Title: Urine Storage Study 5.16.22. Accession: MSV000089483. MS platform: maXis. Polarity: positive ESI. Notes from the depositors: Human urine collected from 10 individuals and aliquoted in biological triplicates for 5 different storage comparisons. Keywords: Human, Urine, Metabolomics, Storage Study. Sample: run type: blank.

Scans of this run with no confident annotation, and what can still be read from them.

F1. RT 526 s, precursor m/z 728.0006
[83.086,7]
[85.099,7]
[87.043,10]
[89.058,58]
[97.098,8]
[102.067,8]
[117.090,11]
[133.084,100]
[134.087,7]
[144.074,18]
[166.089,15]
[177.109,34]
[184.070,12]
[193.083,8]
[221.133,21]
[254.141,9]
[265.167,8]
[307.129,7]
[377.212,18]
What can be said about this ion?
By mass alone: 89.058 C4H9O2+, 87.043 C4H7O2+, 83.086 C6H11+. Often a marker: 89.058 (polyethylene glycol unit); isomers are possible.

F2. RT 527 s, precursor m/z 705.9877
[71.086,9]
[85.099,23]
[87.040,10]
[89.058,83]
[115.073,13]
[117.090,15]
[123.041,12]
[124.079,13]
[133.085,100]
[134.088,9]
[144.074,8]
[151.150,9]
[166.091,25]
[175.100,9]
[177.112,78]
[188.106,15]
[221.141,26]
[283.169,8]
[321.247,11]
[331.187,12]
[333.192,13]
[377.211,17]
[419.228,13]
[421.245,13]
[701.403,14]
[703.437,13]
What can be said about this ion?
By mass alone: 89.058 C4H9O2+, 71.086 C5H11+. Often a marker: 89.058 (polyethylene glycol unit); isomers are possible.

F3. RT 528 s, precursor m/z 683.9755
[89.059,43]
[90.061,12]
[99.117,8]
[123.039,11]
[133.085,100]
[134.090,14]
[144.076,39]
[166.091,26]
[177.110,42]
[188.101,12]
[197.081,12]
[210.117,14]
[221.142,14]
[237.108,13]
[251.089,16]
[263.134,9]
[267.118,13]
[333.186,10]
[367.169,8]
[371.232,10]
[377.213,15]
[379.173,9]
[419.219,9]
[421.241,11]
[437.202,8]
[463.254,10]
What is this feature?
By mass alone: 99.117 C7H15+, 89.059 C4H9O2+. Often a marker: 89.059 (polyethylene glycol unit); isomers are possible.

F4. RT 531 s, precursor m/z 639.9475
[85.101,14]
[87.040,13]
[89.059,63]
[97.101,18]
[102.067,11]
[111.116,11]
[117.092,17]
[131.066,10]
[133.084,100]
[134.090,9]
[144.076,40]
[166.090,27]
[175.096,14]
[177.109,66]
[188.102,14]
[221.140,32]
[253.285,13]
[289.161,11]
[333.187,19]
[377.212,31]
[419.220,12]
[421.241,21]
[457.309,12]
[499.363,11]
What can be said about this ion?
By mass alone: 117.092 C6H13O2+, 111.116 C8H15+, 97.101 C7H13+, 89.059 C4H9O2+, 85.101 C6H13+. Often a marker: 89.059 (polyethylene glycol unit); isomers are possible.

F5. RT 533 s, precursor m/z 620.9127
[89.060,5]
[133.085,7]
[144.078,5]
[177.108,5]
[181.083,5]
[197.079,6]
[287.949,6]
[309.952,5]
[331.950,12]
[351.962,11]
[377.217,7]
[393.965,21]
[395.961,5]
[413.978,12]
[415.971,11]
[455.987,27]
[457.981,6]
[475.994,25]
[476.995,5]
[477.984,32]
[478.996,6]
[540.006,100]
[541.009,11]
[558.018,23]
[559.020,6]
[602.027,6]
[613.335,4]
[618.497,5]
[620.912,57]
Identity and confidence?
Likely inorganic or metal-containing ion. Confidence 0.80.

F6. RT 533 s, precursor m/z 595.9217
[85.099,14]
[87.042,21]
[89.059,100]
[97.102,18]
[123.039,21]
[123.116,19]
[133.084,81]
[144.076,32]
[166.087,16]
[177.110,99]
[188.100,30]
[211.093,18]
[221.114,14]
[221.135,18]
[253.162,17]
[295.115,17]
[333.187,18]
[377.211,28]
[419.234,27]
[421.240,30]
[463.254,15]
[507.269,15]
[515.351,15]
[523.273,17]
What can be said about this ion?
By mass alone: 123.116 C9H15+, 97.102 C7H13+, 89.059 C4H9O2+. Often a marker: 89.059 (polyethylene glycol unit); isomers are possible.

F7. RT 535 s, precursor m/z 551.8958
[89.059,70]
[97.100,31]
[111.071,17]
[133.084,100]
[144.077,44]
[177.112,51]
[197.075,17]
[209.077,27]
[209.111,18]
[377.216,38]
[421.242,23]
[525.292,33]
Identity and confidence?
By mass alone: 97.100 C7H13+, 89.059 C4H9O2+. Often a marker: 89.059 (polyethylene glycol unit); isomers are possible.
